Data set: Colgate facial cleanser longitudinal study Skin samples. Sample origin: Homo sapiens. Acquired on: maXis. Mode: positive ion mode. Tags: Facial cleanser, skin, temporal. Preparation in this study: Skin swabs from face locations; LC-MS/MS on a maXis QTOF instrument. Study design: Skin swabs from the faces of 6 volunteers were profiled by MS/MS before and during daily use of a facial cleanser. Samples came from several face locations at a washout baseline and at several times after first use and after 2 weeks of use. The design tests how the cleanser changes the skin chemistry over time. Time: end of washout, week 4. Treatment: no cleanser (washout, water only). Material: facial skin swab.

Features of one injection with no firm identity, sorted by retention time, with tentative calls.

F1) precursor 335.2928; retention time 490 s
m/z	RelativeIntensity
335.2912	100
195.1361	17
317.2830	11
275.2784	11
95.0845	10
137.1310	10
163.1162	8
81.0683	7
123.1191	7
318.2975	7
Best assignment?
Assigned ions: 317.2830 C22H37O+, 195.1361 C12H19O2+. Tentatively the lipid FA 22:3 (C22H38O2, [M+H]+).

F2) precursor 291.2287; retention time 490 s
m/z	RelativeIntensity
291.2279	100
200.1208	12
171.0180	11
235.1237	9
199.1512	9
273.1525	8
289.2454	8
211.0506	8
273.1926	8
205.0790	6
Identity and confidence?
Composition C17H32NaO2+; not identified further. This ion alone may not settle the call.

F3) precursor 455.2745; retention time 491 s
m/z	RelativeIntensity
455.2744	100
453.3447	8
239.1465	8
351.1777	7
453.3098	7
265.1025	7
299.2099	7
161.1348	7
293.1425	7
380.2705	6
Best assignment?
Best ion formula, uncertain: C26H40NaO5+. This ion alone may not settle the call.
